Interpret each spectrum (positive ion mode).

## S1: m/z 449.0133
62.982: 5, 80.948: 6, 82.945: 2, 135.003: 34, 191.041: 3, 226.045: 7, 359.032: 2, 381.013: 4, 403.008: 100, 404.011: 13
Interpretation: Losses from the precursor: CH2O2 to 403.008. Tentative formulas, best first: C20H15Cl2N2O4S+ (74% of fragment height). RT 19 s.

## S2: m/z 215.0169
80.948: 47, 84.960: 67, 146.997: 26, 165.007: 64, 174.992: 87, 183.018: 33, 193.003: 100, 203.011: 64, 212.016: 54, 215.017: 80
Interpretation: Tentative composition C6H8NaO7+. The call may need more than this one scan. Some main peaks are unassigned, so the spectrum may be mixed. RT 23 s.

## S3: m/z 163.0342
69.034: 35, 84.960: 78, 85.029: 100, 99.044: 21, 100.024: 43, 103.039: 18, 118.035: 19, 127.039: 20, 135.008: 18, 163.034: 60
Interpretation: Low-mass fragments fit 85.029 C4H5O2+. RT 45 s.

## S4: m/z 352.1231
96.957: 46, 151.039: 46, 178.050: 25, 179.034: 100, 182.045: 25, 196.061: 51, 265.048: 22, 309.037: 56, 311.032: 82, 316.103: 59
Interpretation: Losses from the precursor: 2 H2O to 316.103. RT 64 s.

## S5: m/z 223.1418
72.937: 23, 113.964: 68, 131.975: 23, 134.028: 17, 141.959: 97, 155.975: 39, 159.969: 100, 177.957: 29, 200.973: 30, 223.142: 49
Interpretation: Not annotated. RT 115 s.

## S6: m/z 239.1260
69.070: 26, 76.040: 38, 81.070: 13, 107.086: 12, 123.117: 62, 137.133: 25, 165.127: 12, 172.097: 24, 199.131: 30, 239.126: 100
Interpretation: Low-mass fragments fit 172.097 C8H14NO3+, 165.127 C11H17O+, 137.133 C10H17+, 123.117 C9H15+, 107.086 C8H11+, 81.070 C6H9+, 76.040 C2H6NO2+, 69.070 C5H9+. RT 135 s.

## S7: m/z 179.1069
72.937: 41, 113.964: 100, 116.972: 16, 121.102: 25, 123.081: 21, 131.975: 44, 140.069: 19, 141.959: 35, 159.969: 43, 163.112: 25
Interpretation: Tentative composition C11H15O2+. Another ion of the same compound would help confirm this. Some main peaks are unassigned, so the spectrum may be mixed. RT 139 s.

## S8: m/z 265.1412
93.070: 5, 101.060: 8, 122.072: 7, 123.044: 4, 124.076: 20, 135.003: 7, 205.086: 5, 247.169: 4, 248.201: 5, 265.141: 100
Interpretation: Composition C13H22NaO4+; not identified further. Another ion of the same compound would help confirm this. RT 199 s.

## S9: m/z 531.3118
126.022: 100 C2H8NO3S+, 208.064: 9 C7H14NO4S+, 317.227: 7, 335.237: 26, 336.240: 8, 353.248: 13, 460.252: 13 C26H38NO4S+ loss of H9NO3, 478.262: 21 C26H40NO5S+ loss of 2 H2O + NH3, 479.266: 10, 496.273: 13 C26H42NO6S+ loss of H2O + NH3
Interpretation: Tentative composition C26H47N2O7S+. Confidence 0.67. RT 204 s.
Ranked candidates for C26H43NO7S [M+NH4]+: 14% CC(CCC(=O)NCCS(=O)(=O)O)C1CCC2C3C(=O)C(O)C4CC(O)CCC4(C)C3CCC12C (in silico) | 86% other

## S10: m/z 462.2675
126.022: 100 C2H8NO3S+, 159.117: 18 C12H15+, 208.064: 24 C7H14NO4S+, 209.133: 34 C16H17+, 213.164: 18 C16H21+, 227.143: 31 C16H19O+, 319.242: 34 C24H31+, 337.253: 67 C24H33O+, 338.256: 19, 462.267: 51 precursor
Interpretation: Tentative composition C26H40NO4S+. Confidence 0.64. RT 208 s.

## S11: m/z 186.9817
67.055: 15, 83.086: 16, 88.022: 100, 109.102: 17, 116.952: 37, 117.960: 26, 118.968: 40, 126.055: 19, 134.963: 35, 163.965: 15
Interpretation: Reads as inorganic or metal-containing ion. Confidence 0.80. RT 231 s.

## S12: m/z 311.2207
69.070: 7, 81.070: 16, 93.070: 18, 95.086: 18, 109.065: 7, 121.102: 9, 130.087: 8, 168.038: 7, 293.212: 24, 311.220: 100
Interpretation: Low-mass fragments fit 121.102 C9H13+, 109.065 C7H9O+, 95.086 C7H11+, 93.070 C7H9+, 81.070 C6H9+, 69.070 C5H9+. RT 240 s.

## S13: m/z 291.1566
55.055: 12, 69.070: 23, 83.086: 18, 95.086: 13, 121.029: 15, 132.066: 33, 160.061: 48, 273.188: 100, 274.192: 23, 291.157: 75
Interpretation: Tentative composition C15H24NaO4+. The call may need more than this one scan. Some main peaks are unassigned, so the spectrum may be mixed. RT 261 s.

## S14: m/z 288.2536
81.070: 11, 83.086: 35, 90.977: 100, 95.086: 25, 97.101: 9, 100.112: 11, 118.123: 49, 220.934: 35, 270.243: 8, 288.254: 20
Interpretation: Likely formula C16H33NO3 ([M+H]+, ion C16H34NO3+). RT 262 s.

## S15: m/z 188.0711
88.022: 17, 118.949: 5, 136.961: 7, 142.065: 64 C10H8N+ loss of CH2O2, 143.069: 5, 146.061: 5 C9H8NO+ loss of C2H2O, 149.024: 15, 160.076: 100 C10H10NO+ loss of CO, 161.079: 6, 188.071: 37 precursor
Interpretation: Tentative composition C11H10NO2+. The call may need more than this one scan. Confidence 0.75. RT 268 s.

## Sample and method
Organism: Mus musculus
Instrument: Q Exactive
Run details: material: blood plasma; time: 10 weeks
Title: 2018 Mouse intermittent hypoxia (IH) - Blood plasma
